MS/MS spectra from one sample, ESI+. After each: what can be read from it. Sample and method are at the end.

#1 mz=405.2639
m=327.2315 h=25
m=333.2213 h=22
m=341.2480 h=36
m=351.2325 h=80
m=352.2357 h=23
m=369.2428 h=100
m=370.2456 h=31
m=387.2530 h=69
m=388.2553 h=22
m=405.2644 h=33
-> Likely formula C24H36O5 ([M+H]+, ion C24H37O5+). Class: Steroids and steroid derivatives. It comes off at 3.8 min.
Peak formulas, by exact mass: 327.2315 C22H31O2+ (loss of C2H6O3) | 333.2213 C24H29O+ (loss of H8O4) | 341.2480 C23H33O2+ (loss of CH2O2 + H2O) | 351.2325 C24H31O2+ (loss of 3 H2O) | 369.2428 C24H33O3+ (loss of 2 H2O) | 387.2530 C24H35O4+ (loss of H2O) | 405.2644 precursor
Possible structures for C24H36O5 [M+H]+ (probability): 7beta-hydroxy-3,12-dioxo-5beta-cholan-24-oate, CC(CCC(=O)O)C1CCC2C3C(O)CC4CC(=O)CCC4(C)C3CC(=O)C12C: 19% | 3alpha-Hydroxy-1,7-dioxo-5beta-cholan-24-oic Acid, CC(CCC(=O)O)C1CCC2C3C(=O)CC4CC(O)CC(=O)C4(C)C3CCC12C: 5% | 6,7-diketolithocholic acid, CC(CCC(=O)O)C1CCC2C3C(=O)C(=O)C4CC(O)CCC4(C)C3CCC12C: 5% | 2beta,3beta-Dihydroxy-6-oxo-5alpha-chol-7-en-24-oic acid, CC(CCC(=O)O)C1CCC2C3=CC(=O)C4CC(O)C(O)CC4(C)C3CCC21C: 3% | not listed: 68%

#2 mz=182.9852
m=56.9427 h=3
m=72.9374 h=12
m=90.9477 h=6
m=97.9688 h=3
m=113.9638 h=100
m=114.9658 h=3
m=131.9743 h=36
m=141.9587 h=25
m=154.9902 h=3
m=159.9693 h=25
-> Reads as inorganic or metal-containing ion. It comes off at 4.2 min.

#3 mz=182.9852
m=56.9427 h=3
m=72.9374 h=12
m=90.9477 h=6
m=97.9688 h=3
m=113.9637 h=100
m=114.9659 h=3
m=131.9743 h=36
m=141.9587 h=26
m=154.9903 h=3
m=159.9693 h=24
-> Reads as inorganic or metal-containing ion. It comes off at 4.3 min.

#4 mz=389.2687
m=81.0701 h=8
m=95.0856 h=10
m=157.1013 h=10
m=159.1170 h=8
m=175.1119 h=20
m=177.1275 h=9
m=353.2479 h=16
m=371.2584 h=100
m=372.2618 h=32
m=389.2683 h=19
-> [M+H]+ of C24H36O4; a weak lead is 3,6-Diketocholanic acid, CC(CCC(=O)O)C1CCC2C3CC(=O)C4CC(=O)CCC4(C)C3CCC12C or something close to it. Class: Steroids and steroid derivatives. It comes off at 4.2 min.
Peak formulas, by exact mass: 81.0701 C6H9+ | 95.0856 C7H11+ | 157.1013 C12H13+ | 159.1170 C12H15+ | 175.1119 C12H15O+ | 177.1275 C12H17O+ | 353.2479 C24H33O2+ (loss of 2 H2O) | 371.2584 C24H35O3+ (loss of H2O) | 389.2683 precursor
Possible structures for C24H36O4 [M+H]+ (probability): 3,6-Diketocholanic acid, CC(CCC(=O)O)C1CCC2C3CC(=O)C4CC(=O)CCC4(C)C3CCC12C: 18% | 3beta-Hydroxy-7-oxochol-5-en-24-oic Acid, CC(CCC(=O)O)C1CCC2C3C(=O)C=C4CC(O)CCC4(C)C3CCC12C: 16% | 3beta-Hydroxy-11-oxo-5beta-chol-8-en-24-oic Acid, CC(CCC(=O)O)C1CCC2C3=C(C(=O)CC21C)C1(C)CCC(O)CC1CC3: 6% | not listed: 60%

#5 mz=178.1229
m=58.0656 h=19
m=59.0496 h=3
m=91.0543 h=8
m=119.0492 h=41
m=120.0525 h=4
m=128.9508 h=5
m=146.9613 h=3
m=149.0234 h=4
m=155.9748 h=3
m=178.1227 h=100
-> Tentatively trimethyl(phenacyl)azanium, C[N+](C)(C)CC(=O)c1ccccc1 (C11H16NO, [M]+). It comes off at 3.8 min.
Peak formulas, by exact mass: 58.0656 C3H8N+ | 59.0496 C3H7O+ | 91.0543 C7H7+ (loss of C4H9NO) | 119.0492 C8H7O+ (loss of C3H9N) | 178.1227 precursor
Possible structures for C11H16NO [M]+ (probability): trimethyl(phenacyl)azanium, C[N+](C)(C)CC(=O)c1ccccc1: 62% | not listed: 38%

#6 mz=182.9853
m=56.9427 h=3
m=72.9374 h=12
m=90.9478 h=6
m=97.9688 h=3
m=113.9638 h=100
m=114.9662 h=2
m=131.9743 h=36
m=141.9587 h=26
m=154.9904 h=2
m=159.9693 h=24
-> Reads as inorganic or metal-containing ion. It comes off at 4.0 min.

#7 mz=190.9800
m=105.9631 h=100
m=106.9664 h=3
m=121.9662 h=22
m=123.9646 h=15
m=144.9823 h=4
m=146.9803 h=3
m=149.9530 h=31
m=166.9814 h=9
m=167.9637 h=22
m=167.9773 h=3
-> Reads as inorganic or metal-containing ion. It comes off at 4.1 min.

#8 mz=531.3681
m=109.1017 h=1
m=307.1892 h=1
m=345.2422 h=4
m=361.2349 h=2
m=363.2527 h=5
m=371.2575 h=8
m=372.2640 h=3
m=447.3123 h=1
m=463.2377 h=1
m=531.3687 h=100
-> Ion formula probably C32H51O6+. A better scan would help confirm this. It comes off at 4.2 min.
Peak formulas, by exact mass: 109.1017 C8H13+ | 307.1892 C18H27O4+ | 345.2422 C22H33O3+ | 361.2349 C22H33O4+ | 363.2527 C22H35O4+ | 371.2575 C24H35O3+ | 372.2640 C24H36O3+• | 447.3123 C27H43O5+ (loss of C5H8O) | 531.3687 precursor

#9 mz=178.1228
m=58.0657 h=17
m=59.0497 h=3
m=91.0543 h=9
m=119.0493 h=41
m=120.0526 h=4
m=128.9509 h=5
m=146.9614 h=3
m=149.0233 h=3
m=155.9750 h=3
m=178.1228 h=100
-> Tentatively trimethyl(phenacyl)azanium, C[N+](C)(C)CC(=O)c1ccccc1 (C11H16NO, [M]+). It comes off at 4.0 min.
Peak formulas, by exact mass: 58.0657 C3H8N+ | 59.0497 C3H7O+ | 91.0543 C7H7+ (loss of C4H9NO) | 119.0493 C8H7O+ (loss of C3H9N) | 178.1228 precursor
Possible structures for C11H16NO [M]+ (probability): trimethyl(phenacyl)azanium, C[N+](C)(C)CC(=O)c1ccccc1: 61% | not listed: 39%

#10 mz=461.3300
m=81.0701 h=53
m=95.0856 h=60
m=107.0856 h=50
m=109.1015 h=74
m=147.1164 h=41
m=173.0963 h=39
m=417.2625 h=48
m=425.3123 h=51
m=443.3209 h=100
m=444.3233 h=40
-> Composition C28H45O5+; not identified further. It comes off at 3.7 min.
Peak formulas, by exact mass: 81.0701 C6H9+ | 95.0856 C7H11+ | 107.0856 C8H11+ | 109.1015 C8H13+ | 147.1164 C11H15+ | 173.0963 C12H13O+ | 417.2625 C25H37O5+ (loss of C3H8)

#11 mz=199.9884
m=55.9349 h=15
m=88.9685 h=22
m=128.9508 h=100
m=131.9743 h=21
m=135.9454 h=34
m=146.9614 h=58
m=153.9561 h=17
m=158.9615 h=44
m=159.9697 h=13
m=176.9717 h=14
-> Reads as inorganic or metal-containing ion. It comes off at 4.1 min.

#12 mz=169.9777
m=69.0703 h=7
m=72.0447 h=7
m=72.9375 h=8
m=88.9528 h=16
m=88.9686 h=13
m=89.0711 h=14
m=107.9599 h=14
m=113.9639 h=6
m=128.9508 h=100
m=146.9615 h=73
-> Reads as metal adduct ion. It comes off at 4.2 min.

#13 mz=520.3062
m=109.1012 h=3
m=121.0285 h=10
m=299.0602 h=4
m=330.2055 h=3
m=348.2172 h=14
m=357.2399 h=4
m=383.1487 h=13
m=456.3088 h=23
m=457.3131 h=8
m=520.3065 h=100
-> Low-mass fragments fit 109.1012 C8H13+. No confident formula. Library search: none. It comes off at 3.7 min.

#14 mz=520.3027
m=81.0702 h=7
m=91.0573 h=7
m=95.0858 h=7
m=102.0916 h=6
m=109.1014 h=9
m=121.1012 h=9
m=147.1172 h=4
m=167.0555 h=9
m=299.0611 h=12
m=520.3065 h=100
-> Ion formula probably C27H47KNO6+. This ion alone may not settle the call. It comes off at 4.3 min.
Peak formulas, by exact mass: 81.0702 C6H9+ | 95.0858 C7H11+ | 102.0916 C5H12NO+ | 109.1014 C8H13+ | 121.1012 C9H13+ | 147.1172 C11H15+ | 167.0555 C5H11O6+ | 520.3065 precursor

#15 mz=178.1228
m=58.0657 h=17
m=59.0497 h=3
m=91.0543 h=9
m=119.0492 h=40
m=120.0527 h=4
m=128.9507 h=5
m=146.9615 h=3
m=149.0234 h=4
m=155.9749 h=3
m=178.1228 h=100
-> Tentatively trimethyl(phenacyl)azanium, C[N+](C)(C)CC(=O)c1ccccc1 (C11H16NO, [M]+). It comes off at 4.1 min.
Peak formulas, by exact mass: 58.0657 C3H8N+ | 59.0497 C3H7O+ | 91.0543 C7H7+ (loss of C4H9NO) | 119.0492 C8H7O+ (loss of C3H9N) | 178.1228 precursor
Possible structures for C11H16NO [M]+ (probability): trimethyl(phenacyl)azanium, C[N+](C)(C)CC(=O)c1ccccc1: 62% | not listed: 38%

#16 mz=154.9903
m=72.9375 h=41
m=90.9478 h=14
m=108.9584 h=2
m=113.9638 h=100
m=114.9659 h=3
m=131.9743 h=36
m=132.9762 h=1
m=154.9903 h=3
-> Reads as inorganic or metal-containing ion. It comes off at 4.0 min.

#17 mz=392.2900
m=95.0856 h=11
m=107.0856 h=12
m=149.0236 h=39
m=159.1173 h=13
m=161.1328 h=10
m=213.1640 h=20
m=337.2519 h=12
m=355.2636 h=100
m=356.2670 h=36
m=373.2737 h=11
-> Ion formula probably C24H39O4+. What was isolated is the M+1 isotope of that ion. It comes off at 4.3 min.

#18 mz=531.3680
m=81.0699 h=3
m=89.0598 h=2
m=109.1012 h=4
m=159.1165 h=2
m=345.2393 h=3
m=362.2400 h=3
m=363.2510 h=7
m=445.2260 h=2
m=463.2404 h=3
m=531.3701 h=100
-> Low-mass fragments fit 159.1165 C12H15+, 109.1012 C8H13+, 89.0598 C4H9O2+, 81.0699 C6H9+. Possible markers: 89.0598 (polyethylene glycol unit). No confident formula. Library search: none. It comes off at 3.9 min.

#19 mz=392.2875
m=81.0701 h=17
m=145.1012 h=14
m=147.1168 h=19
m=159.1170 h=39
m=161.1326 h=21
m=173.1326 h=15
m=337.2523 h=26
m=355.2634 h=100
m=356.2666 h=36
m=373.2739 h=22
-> Composition C24H39O4+; not identified further. Class: Steroids and steroid derivatives. What was isolated is the M+1 isotope of that ion. It comes off at 3.9 min.

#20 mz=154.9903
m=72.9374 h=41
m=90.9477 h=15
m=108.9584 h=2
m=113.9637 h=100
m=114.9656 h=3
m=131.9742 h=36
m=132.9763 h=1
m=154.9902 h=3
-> Reads as inorganic or metal-containing ion. It comes off at 3.9 min.

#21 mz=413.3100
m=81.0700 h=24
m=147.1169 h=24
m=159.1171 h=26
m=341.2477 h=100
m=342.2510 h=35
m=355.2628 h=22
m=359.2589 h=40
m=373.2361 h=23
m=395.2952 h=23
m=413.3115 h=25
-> Low-mass fragments fit 159.1171 C12H15+, 147.1169 C11H15+, 81.0700 C6H9+. No confident formula. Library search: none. It comes off at 3.9 min.

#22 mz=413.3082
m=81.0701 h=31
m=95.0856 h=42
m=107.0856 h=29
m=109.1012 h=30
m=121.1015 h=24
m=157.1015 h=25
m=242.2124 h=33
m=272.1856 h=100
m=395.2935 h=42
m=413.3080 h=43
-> Ion formula probably C27H41O3+. A better scan would help confirm this. It comes off at 4.1 min.
Peak formulas, by exact mass: 81.0701 C6H9+ | 95.0856 C7H11+ | 107.0856 C8H11+ | 109.1012 C8H13+ | 121.1015 C9H13+ | 157.1015 C12H13+ | 395.2935 C27H39O2+ (loss of H2O) | 413.3080 precursor

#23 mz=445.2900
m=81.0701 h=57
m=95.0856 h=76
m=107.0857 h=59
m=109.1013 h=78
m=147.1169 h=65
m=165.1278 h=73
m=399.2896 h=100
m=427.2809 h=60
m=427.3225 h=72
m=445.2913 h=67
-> Precursor loses H2O to 427.2809. Low-mass fragments fit 147.1169 C11H15+, 109.1013 C8H13+, 107.0857 C8H11+, 95.0856 C7H11+, 81.0701 C6H9+. Formula candidates: C25H42NaO5+ (86% of fragment height). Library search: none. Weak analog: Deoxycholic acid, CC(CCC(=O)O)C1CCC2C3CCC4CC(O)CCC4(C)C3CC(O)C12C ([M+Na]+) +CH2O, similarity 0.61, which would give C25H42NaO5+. It comes off at 4.3 min.

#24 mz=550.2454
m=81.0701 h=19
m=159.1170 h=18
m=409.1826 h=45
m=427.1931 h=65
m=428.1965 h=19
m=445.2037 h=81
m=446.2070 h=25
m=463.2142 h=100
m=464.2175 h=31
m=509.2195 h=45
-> Low-mass fragments fit 159.1170 C12H15+, 81.0701 C6H9+. Formula candidates: C31H36NO8+ (93% of fragment height). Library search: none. It comes off at 3.9 min.

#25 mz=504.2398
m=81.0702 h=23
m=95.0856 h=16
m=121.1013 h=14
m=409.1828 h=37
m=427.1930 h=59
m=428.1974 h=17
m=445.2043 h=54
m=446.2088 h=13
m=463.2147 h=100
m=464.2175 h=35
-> Low-mass fragments fit 121.1013 C9H13+, 95.0856 C7H11+, 81.0702 C6H9+. Formula candidates: C30H34NO6+ (96% of fragment height). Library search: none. It comes off at 3.9 min.

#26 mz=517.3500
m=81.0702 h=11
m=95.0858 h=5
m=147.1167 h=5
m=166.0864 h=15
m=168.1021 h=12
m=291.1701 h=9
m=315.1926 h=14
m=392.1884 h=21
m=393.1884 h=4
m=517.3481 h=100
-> Composition C29H50NaO6+; not identified further. A better scan would help confirm this. It comes off at 4.4 min.

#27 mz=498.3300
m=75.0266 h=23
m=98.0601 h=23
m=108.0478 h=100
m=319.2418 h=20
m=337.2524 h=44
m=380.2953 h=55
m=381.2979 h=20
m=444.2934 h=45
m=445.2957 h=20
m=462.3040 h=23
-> No confident formula. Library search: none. It comes off at 3.7 min.

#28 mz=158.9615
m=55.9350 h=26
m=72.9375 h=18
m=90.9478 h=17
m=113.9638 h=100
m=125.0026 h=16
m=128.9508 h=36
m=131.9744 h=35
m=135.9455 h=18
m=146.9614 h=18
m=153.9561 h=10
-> Reads as inorganic or metal-containing ion. It comes off at 4.2 min.

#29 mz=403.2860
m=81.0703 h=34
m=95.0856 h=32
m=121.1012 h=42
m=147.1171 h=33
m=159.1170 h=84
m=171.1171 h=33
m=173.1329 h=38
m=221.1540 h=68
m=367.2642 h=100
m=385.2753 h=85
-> Composition C25H39O4+; not identified further. A better scan would help confirm this. It comes off at 4.3 min.
Peak formulas, by exact mass: 81.0703 C6H9+ | 95.0856 C7H11+ | 121.1012 C9H13+ | 147.1171 C11H15+ | 159.1170 C12H15+ | 171.1171 C13H15+ | 173.1329 C13H17+ | 221.1540 C14H21O2+ | 367.2642 C25H35O2+ (loss of 2 H2O) | 385.2753 C25H37O3+ (loss of H2O)

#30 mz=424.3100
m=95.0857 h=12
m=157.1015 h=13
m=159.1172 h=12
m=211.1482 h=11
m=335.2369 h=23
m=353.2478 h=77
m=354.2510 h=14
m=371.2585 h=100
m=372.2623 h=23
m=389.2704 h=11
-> Low-mass fragments fit 159.1172 C12H15+, 157.1015 C12H13+, 95.0857 C7H11+. No confident formula. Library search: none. It comes off at 3.7 min.

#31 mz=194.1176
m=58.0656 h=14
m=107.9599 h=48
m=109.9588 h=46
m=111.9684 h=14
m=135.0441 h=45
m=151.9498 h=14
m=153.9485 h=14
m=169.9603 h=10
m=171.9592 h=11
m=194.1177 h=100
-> Likely formula C11H15NO2 ([M+H]+, ion C11H16NO2+). It comes off at 4.2 min.

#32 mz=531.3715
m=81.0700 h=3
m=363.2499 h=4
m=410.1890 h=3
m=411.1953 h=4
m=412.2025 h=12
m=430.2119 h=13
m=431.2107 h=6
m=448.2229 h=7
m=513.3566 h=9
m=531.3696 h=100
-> Low-mass fragments fit 81.0700 C6H9+. No confident formula. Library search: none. It comes off at 4.4 min.

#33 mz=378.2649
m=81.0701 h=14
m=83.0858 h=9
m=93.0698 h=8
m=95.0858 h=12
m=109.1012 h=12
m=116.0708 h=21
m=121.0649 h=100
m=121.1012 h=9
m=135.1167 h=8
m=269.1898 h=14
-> Composition C22H36NO4+; not identified further. A better scan would help confirm this. It comes off at 3.8 min.
Peak formulas, by exact mass: 81.0701 C6H9+ | 83.0858 C6H11+ | 93.0698 C7H9+ | 95.0858 C7H11+ | 109.1012 C8H13+ | 121.0649 C8H9O+ | 121.1012 C9H13+ | 135.1167 C10H15+ | 269.1898 C19H25O+

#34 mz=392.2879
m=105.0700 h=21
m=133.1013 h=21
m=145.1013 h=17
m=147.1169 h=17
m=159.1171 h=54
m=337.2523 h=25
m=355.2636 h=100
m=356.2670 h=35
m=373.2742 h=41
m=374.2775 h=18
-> Likely formula C24H38O4 ([M+H]+, ion C24H39O4+). What was isolated is the M+1 isotope of that ion. It comes off at 4.1 min.

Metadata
Species: Rattus norvegicus
Mass spectrometer: Q Exactive
Study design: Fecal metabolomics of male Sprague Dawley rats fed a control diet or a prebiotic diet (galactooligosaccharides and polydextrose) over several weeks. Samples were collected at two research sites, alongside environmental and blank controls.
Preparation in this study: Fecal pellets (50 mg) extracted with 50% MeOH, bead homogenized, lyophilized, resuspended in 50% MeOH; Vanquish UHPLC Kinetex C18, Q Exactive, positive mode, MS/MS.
Material: feces
Data set: ONR RatStudy
